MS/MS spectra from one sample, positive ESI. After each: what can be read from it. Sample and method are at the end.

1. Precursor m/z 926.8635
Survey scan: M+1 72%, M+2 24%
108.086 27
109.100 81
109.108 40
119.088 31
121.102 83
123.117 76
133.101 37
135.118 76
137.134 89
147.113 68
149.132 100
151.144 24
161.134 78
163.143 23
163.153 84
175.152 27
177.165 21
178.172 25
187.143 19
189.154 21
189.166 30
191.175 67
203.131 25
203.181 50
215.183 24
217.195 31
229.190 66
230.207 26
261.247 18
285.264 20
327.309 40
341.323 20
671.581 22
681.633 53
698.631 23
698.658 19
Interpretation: Small ions: 163.143 C7H19N2O2+. Formula: undetermined. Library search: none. It comes off at 623 s. CE 20.

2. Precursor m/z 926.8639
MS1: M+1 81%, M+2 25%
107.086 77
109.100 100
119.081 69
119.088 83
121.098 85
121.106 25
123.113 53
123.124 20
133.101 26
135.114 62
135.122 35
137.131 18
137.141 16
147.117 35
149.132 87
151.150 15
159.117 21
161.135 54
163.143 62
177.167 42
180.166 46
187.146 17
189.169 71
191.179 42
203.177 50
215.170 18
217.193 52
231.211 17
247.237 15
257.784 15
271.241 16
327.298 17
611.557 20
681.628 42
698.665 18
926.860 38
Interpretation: Small ions: 163.143 C7H19N2O2+, 159.117 C12H15+, 147.117 C11H15+, 119.081 C4H11N2O2+, 107.086 C8H11+. Formula: undetermined. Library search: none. It comes off at 624 s. CE 20.

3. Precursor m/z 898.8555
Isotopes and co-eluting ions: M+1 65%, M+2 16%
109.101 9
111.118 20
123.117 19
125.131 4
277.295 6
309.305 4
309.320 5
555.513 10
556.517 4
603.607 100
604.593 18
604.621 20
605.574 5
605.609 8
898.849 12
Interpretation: Small ions: 109.101 C8H13+. Formula: undetermined. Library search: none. It comes off at 624 s. CE 20.

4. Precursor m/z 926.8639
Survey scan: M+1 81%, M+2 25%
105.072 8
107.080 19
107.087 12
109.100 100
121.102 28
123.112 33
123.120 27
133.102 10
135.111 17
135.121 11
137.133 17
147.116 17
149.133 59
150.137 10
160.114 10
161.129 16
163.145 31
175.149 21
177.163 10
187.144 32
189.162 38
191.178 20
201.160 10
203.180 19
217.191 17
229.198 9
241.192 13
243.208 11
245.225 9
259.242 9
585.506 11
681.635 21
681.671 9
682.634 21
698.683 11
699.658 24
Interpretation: Small ions: 137.133 C10H17+, 107.080 C3H11N2O2+. Formula: undetermined. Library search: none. It comes off at 624 s. CE 20.

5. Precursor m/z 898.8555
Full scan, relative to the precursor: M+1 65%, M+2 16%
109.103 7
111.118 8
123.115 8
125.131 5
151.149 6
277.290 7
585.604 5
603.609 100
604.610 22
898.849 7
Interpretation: Small ions: 151.149 C11H19+, 125.131 C9H17+, 111.118 C8H15+. Formula: undetermined. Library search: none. It comes off at 624 s. CE 20.

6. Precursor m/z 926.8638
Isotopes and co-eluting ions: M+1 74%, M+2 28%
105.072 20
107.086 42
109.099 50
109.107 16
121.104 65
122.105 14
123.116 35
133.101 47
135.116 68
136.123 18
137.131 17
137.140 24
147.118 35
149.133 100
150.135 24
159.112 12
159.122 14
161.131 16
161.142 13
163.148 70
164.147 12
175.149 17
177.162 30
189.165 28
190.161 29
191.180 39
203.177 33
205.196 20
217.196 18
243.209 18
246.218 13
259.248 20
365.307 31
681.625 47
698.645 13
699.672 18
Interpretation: Small ions: 163.148 C12H19+, 147.118 C11H15+, 107.086 C8H11+. Formula: undetermined. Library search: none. It comes off at 625 s. CE 20.

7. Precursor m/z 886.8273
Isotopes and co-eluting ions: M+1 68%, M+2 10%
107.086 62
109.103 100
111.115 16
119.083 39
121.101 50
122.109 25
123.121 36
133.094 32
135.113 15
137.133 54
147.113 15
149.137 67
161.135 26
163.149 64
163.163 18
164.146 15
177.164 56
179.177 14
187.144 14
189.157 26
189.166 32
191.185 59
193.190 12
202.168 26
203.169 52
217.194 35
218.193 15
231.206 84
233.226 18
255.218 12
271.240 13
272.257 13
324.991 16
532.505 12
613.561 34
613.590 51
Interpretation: Small ions: 163.149 C12H19+, 137.133 C10H17+, 107.086 C8H11+. Formula: undetermined. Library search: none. It comes off at 625 s. CE 20.

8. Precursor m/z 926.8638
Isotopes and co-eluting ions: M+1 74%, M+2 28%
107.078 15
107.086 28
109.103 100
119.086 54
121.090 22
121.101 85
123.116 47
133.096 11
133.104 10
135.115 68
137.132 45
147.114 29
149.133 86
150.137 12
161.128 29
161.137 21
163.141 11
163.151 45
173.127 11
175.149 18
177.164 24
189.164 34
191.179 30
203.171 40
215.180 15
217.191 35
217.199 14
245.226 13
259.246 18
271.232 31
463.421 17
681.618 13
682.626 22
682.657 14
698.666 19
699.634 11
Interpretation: Small ions: 137.132 C10H17+, 119.086 C9H11+, 107.086 C8H11+. Formula: undetermined. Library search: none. It comes off at 625 s. CE 20.

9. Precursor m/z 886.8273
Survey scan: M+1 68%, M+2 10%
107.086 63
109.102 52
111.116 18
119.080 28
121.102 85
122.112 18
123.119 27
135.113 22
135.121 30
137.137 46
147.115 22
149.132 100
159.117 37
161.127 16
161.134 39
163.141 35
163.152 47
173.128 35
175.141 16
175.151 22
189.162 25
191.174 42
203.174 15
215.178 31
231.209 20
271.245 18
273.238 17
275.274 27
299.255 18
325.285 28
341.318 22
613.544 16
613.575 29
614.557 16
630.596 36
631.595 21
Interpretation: Small ions: 159.117 C12H15+, 111.116 C8H15+, 109.102 C8H13+, 107.086 C8H11+. Formula: undetermined. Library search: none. It comes off at 625 s. CE 20.

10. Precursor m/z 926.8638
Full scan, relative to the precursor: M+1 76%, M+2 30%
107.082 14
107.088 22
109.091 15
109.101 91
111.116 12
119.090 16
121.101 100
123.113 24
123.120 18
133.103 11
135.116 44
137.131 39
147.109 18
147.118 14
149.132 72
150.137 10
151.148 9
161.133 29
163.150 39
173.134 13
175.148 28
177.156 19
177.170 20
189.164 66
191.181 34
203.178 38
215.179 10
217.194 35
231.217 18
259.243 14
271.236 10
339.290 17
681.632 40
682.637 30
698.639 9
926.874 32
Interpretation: Small ions: 173.134 C13H17+, 161.133 C12H17+, 151.148 C11H19+, 111.116 C8H15+, 109.101 C8H13+. Formula: undetermined. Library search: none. It comes off at 626 s. CE 20.

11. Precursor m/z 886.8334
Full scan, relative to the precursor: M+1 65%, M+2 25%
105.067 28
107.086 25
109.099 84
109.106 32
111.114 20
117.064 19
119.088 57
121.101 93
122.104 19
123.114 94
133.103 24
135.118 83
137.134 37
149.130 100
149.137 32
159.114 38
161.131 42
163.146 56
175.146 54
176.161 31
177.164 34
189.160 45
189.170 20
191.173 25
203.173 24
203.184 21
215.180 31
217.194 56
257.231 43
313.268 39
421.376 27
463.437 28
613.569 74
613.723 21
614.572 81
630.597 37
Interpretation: Small ions: 107.086 C8H11+. Formula: undetermined. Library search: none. It comes off at 626 s. CE 20.

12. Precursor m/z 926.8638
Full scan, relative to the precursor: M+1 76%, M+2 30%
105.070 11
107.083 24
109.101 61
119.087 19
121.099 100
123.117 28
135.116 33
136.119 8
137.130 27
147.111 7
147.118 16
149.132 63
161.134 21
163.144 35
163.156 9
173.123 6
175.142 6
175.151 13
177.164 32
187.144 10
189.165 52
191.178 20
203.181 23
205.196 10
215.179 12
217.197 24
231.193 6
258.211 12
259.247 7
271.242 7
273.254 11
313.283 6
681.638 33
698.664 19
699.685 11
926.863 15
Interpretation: Small ions: 163.156 C6H19N4O+, 147.118 C11H15+, 109.101 C8H13+, 105.070 C8H9+. Formula: undetermined. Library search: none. It comes off at 626 s. CE 20.

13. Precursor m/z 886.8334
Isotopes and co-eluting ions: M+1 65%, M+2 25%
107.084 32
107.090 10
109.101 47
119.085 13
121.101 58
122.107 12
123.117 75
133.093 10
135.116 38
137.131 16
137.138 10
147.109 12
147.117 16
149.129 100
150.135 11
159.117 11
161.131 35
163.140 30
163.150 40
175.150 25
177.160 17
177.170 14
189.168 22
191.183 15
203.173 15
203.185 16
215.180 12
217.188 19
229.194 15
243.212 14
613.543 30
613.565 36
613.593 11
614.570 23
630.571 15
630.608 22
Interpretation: Small ions: 159.117 C12H15+, 147.117 C11H15+, 119.085 C9H11+, 109.101 C8H13+. Formula: undetermined. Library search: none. It comes off at 626 s. CE 20.

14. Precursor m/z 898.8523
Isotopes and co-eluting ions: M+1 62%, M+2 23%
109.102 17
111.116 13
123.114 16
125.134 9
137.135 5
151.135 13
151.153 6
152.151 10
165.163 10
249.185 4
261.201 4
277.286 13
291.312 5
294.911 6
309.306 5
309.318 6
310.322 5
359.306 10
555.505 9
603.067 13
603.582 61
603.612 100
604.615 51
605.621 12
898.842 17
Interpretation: Small ions: 111.116 C8H15+, 109.102 C8H13+. Formula: undetermined. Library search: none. It comes off at 626 s. CE 20.

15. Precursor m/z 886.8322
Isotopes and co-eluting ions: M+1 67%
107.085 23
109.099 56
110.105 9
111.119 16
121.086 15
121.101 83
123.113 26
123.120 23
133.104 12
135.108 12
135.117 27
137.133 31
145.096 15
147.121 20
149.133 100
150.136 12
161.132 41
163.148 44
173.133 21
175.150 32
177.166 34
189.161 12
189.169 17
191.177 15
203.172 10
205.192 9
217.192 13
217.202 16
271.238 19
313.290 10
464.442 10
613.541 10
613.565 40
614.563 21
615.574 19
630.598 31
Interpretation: Small ions: 173.133 C13H17+, 163.148 C12H19+, 161.132 C12H17+, 137.133 C10H17+. Formula: undetermined. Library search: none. It comes off at 627 s. CE 20.

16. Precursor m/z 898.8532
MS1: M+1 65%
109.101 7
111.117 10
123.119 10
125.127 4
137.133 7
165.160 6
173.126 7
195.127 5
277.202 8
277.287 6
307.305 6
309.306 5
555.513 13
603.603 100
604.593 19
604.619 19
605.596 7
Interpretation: Small ions: 137.133 C10H17+, 111.117 C8H15+, 109.101 C8H13+. Formula: undetermined. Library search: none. It comes off at 627 s. CE 20.

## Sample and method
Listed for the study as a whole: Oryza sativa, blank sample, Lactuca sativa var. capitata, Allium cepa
Mass spectrometer: Waters Xevo G2 Q-Tof
This injection: organism: Laurus nobilis; tissue: leaf
Project: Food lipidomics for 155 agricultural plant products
